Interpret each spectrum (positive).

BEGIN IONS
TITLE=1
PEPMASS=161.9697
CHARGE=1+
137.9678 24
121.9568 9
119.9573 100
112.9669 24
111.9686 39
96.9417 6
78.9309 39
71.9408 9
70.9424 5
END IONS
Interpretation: Reads as inorganic or metal-containing ion. Elutes at 7.6 min.

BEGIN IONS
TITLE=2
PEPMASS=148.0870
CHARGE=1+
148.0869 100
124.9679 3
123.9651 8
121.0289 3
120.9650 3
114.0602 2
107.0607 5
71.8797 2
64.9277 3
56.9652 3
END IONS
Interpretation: Ion formula probably C8H10N3+. Elutes at 7.6 min.

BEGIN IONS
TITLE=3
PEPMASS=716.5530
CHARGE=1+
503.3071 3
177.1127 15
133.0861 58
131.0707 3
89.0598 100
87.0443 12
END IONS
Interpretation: Likely formula C36H74O12 ([M+NH4]+, ion C36H78NO12+). Elutes at 7.6 min.
Fragment ions: m/z 87.0443 C4H7O2+ | m/z 89.0598 C4H9O2+ | m/z 133.0861 C6H13O3+ | m/z 177.1127 C8H17O4+
Structure candidates for C36H74O12 [M+NH4]+, most likely first: CCCCCCCCCCCCCCOCCOCCOCCOCCOCCOCCOCCOCCOCCOCCOCCO (0.46) | other (0.54)

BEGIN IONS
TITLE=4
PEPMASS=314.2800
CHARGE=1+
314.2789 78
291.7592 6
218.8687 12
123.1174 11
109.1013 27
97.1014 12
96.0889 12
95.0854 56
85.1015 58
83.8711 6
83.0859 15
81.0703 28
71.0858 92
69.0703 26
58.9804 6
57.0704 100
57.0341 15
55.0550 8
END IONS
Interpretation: Small ions: 123.1174 C9H15+, 109.1013 C8H13+, 97.1014 C7H13+, 95.0854 C7H11+, 85.1015 C6H13+, 83.0859 C6H11+, 81.0703 C6H9+, 71.0858 C5H11+, 69.0703 C5H9+, 57.0704 C4H9+, 57.0341 C3H5O+. Formula: undetermined. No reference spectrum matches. Elutes at 7.7 min.

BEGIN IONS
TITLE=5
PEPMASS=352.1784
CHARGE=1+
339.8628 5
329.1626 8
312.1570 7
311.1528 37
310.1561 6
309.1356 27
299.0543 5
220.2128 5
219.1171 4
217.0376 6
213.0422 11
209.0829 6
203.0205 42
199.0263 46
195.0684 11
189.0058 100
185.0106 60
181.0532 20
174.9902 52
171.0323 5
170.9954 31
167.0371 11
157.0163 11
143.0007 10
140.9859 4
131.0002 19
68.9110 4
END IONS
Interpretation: Reads as metal adduct ion. Elutes at 7.7 min.

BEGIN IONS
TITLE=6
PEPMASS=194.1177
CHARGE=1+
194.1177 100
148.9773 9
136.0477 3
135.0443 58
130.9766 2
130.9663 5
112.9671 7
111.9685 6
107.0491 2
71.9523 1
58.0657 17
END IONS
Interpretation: Tentatively (4-carboxyphenyl)methyl-trimethylazanium, C[N+](C)(C)Cc1ccc(C(=O)O)cc1 (C11H16NO2, [M]+). Elutes at 7.6 min.
Fragment ions: m/z 58.0657 C3H8N+ loss of C8H8O2 | m/z 135.0443 C8H7O2+ loss of C3H9N | m/z 194.1177 C11H16NO2+ precursor
Structure candidates for C11H16NO2 [M]+, most likely first: (4-carboxyphenyl)methyl-trimethylazanium, C[N+](C)(C)Cc1ccc(C(=O)O)cc1 (0.52) | other (0.48)

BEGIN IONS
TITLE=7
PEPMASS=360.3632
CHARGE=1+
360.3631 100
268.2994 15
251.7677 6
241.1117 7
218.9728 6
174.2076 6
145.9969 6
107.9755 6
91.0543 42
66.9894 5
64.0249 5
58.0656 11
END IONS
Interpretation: Likely Cetalkonium, CCCCCCCCCCCCCCCC[N+](C)(C)Cc1ccccc1 or a close isomer (C25H46N, [M]+). Class: Benzene and substituted derivatives. This scan alone may not settle the call. Elutes at 7.6 min.
Fragment ions: m/z 58.0656 C3H8N+ | m/z 91.0543 C7H7+ | m/z 268.2994 C18H38N+ loss of C7H8 | m/z 360.3631 C25H46N+ precursor
Structure candidates, most likely first: Cetalkonium, CCCCCCCCCCCCCCCC[N+](C)(C)Cc1ccccc1 as [M]+ (0.41) | N-benzyl-16-methylheptadecan-1-amine, CC(C)CCCCCCCCCCCCCCCNCc1ccccc1 as [M+H]+ (0.06) | N-benzyloctadecan-1-amine, CCCCCCCCCCCCCCCCCCNCc1ccccc1 as [M+H]+ (0.03) | N-benzyl-5-hexyldodecan-1-amine, CCCCCCCC(CCCCCC)CCCCNCc1ccccc1 as [M+H]+ (0.03) | other (0.47)

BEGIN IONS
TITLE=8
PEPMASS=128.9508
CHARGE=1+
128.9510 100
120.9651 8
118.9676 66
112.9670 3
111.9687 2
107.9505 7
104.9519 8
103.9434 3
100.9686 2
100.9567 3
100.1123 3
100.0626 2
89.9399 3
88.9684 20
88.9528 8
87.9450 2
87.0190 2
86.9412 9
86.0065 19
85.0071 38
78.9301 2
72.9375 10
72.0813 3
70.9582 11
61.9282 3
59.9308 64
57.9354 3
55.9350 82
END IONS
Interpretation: Reads as inorganic or metal-containing ion. Elutes at 7.6 min.

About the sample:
Organism or sample type: Mus musculus
MS platform: Q Exactive
Preparation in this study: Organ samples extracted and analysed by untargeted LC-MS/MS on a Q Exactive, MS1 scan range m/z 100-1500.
Sample: sex: female; material: lung
Title: ABX 3D Mouse Plates 22-28
